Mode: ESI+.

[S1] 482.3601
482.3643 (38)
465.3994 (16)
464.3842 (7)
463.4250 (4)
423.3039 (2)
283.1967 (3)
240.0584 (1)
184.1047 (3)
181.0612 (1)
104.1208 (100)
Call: Composition C24H53NO6P+; not identified further. This scan alone may not settle the call. Retention 494 s.

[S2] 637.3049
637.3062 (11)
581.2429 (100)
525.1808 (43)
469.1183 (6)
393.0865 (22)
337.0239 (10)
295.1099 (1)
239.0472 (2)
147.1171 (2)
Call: Candidate ion formulas, none certain: C29H49O15+ (92% of fragment height). If C29H49O15+: fragments: 581.2429 C25H41O15+, 525.1808 C21H33O15+, 469.1183 C17H25O15+, 393.0865 C11H21O15+, 337.0239 C7H13O15+. Mass differences fit C4H8 to 581.2429. Retention 500 s.

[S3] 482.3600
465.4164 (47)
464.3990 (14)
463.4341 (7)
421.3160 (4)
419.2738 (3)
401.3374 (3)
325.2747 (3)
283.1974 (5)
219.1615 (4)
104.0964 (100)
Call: Composition C24H53NO6P+; not identified further. This scan alone may not settle the call. Some main peaks are unassigned, so the spectrum may be mixed. Retention 503 s.

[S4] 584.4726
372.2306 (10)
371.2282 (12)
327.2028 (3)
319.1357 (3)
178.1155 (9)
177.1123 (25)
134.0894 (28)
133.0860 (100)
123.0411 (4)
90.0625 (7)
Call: C30H66NO9+; most likely C30H62O9 as [M+NH4]+. No structure assigned. This scan alone may not settle the call. Confidence 0.74. Retention 504 s.
Structure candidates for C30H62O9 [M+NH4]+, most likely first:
36% CCCCCCCCCCCCCCOCCOCCOCCOCCOCCOCCOCCOCCO
64% not listed
Peak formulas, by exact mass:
133.0860 C6H13O3+
177.1123 C8H17O4+
371.2282 C16H35O9+

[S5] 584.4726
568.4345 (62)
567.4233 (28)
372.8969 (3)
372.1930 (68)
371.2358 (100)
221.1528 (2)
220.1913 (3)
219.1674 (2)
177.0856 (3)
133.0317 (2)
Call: Ion formula probably C30H66NO9+. This scan alone may not settle the call. Some main peaks are unassigned, so the spectrum may be mixed. Retention 505 s.

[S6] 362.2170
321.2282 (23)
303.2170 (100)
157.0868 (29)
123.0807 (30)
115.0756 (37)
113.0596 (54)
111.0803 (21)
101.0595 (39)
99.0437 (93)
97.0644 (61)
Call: C17H32NO7+; most likely C17H28O7 as [M+NH4]+. No structure assigned. This scan alone may not settle the call. Confidence 0.74. Retention 505 s.
Peak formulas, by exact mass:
97.0644 C6H9O+
99.0437 C5H7O2+
101.0595 C5H9O2+
111.0803 C7H11O+
113.0596 C6H9O2+
115.0756 C6H11O2+
123.0807 C8H11O+
157.0868 C8H13O3+
303.2170 C16H31O5+ loss of CHNO2

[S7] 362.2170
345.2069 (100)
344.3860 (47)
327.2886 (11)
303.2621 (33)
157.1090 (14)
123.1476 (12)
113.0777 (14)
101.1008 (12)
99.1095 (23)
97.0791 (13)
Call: Ion formula probably C17H32NO7+. This scan alone may not settle the call. Retention 505 s.

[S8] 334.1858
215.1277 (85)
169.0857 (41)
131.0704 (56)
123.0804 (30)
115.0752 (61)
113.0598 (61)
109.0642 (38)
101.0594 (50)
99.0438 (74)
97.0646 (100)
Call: Ion formula probably C15H28NO7+. The call may need more than this one scan. Confidence 0.76. Retention 507 s.
Peak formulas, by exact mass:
97.0646 C6H9O+
99.0438 C5H7O2+
101.0594 C5H9O2+
109.0642 C7H9O+
113.0598 C6H9O2+
115.0752 C6H11O2+
123.0804 C8H11O+
131.0704 C6H11O3+
169.0857 C9H13O3+ loss of C6H15NO4
215.1277 C11H19O4+ loss of C4H9NO3

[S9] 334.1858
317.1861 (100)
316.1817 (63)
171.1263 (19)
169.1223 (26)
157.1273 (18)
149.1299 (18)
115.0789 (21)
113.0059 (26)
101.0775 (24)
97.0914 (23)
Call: By mass alone: 169.1223 C10H17O2+. Retention 508 s.

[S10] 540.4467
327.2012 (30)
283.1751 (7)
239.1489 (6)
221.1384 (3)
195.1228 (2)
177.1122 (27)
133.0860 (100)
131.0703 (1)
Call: Tentatively CCCCCCCCCCCCCCOCCOCCOCCOCCOCCOCCOCCO or a related isomer (C28H58O8, [M+NH4]+). Likely class: Organooxygen compounds. Confidence 0.51. Retention 510 s.
Structure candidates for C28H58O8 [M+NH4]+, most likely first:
51% CCCCCCCCCCCCCCOCCOCCOCCOCCOCCOCCOCCO
3% CCCCCCCCCCCCC(C)OCCOCCOCCOCCOCCOCCOCCO (in silico)
46% not listed
Peak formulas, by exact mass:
239.1489 C10H23O6+
283.1751 C12H27O7+
327.2012 C14H31O8+

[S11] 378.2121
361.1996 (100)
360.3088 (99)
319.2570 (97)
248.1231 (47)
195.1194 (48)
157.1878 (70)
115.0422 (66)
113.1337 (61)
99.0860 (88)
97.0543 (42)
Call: Ion formula probably C17H32NO8+. This scan alone may not settle the call. Retention 511 s.

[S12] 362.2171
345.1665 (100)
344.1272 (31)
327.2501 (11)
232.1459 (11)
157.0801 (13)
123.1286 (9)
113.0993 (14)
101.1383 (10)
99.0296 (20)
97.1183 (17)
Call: Composition C17H32NO7+; not identified further. This scan alone may not settle the call. Retention 514 s.

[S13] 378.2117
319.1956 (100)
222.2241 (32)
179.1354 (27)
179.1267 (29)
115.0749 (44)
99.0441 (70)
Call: Ion formula probably C17H32NO8+. This scan alone may not settle the call. Retention 519 s.

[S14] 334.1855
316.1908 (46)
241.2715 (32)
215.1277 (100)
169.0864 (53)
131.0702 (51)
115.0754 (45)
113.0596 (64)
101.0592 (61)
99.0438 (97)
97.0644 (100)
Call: Ion formula probably C15H28NO7+. The call may need more than this one scan. Confidence 0.80. Retention 520 s.
Peak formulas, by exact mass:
97.0644 C6H9O+
99.0438 C5H7O2+
101.0592 C5H9O2+
113.0596 C6H9O2+
115.0754 C6H11O2+
131.0702 C6H11O3+
169.0864 C9H13O3+ loss of C6H15NO4
215.1277 C11H19O4+ loss of C4H9NO3

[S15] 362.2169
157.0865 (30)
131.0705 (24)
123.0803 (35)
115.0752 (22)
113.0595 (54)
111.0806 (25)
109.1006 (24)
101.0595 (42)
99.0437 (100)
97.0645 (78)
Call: C17H32NO7+; most likely C17H28O7 as [M+NH4]+. No structure assigned. Confidence 0.79. Retention 523 s.
Peak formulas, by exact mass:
97.0645 C6H9O+
99.0437 C5H7O2+
101.0595 C5H9O2+
109.1006 C8H13+
111.0806 C7H11O+
113.0595 C6H9O2+
115.0752 C6H11O2+
123.0803 C8H11O+
131.0705 C6H11O3+
157.0865 C8H13O3+

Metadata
Instrument: LTQ Velos ETD
Study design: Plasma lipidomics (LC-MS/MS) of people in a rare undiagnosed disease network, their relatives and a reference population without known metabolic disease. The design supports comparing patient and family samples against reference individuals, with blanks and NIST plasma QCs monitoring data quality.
Run type: pooled QC
Method: LC-MS/MS lipidomics positive mode
Project: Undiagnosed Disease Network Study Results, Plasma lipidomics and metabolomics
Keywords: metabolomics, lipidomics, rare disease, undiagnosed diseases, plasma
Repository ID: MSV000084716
